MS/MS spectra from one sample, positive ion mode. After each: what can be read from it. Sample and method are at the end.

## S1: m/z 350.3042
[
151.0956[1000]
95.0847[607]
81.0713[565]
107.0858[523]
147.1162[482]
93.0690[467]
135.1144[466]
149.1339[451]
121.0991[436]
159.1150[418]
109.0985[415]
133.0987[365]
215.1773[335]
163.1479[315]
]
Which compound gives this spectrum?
Ion formula C22H40NO2+; adduct and structure open. RT = 550 s

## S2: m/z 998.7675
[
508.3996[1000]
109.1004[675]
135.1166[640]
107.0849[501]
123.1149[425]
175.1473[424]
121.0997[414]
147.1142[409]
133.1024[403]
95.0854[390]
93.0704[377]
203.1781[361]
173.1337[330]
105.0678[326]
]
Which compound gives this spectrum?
Small ions: 173.1337 C13H17+, 135.1166 C10H15+, 133.1024 C10H13+, 95.0854 C7H11+, 93.0704 C7H9+. No confident formula. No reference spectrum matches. RT = 555 s

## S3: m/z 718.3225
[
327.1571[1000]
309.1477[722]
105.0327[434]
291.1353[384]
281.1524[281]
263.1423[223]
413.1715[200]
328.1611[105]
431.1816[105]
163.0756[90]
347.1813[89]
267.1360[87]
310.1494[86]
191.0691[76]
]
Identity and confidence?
Tentative composition C38H49NNaO11+. This ion alone may not settle the call. Confidence 0.55. RT = 559 s.
Peak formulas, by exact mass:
- 105.0327 C7H5O+
- 163.0756 C10H11O2+
- 291.1353 C18H20NaO2+
- 431.1816 C25H28NaO5+

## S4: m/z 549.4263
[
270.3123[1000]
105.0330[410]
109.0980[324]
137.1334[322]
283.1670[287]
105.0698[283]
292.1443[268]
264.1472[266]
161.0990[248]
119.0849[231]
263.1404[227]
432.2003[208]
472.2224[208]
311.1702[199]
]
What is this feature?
Small ions: 137.1334 C10H17+, 105.0698 C8H9+. No confident formula. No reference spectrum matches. RT = 560 s

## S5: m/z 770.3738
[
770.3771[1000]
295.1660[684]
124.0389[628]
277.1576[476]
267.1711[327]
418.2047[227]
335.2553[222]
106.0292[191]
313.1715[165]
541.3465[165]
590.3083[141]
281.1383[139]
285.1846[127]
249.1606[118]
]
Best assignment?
Losses from the precursor: C6H12O6 to 590.3083. No confident formula. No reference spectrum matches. RT = 562 s

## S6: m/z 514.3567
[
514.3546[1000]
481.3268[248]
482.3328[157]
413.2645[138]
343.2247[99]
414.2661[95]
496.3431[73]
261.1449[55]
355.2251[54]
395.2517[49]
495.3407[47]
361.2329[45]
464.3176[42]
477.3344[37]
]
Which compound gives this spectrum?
Tentative composition C24H52NO10+. This spectrum alone may not be enough to confirm it. Confidence 0.53. RT = 563 s.
Peak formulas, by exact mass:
- 482.3328 C23H48NO9+ (loss of CH4O)
- 514.3546 precursor

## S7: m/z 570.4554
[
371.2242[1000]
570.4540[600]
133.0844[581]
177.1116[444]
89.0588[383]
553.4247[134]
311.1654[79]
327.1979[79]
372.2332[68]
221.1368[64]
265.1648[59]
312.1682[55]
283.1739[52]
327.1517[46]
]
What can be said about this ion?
Tentative composition C29H64NO9+. This spectrum alone may not be enough to confirm it. RT = 563 s

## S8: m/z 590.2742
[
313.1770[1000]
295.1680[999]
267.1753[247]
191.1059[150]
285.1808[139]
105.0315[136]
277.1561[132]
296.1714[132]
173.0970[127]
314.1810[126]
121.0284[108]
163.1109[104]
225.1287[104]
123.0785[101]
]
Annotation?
No confident formula. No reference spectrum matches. RT = 564 s

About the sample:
Organism: Euphorbia cyparissias
MS platform: Maxis II q-TOF
Study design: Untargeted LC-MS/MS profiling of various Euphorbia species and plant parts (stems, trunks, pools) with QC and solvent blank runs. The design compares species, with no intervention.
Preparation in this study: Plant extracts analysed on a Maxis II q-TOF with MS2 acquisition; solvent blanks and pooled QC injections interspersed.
Title: Various plant parts
MassIVE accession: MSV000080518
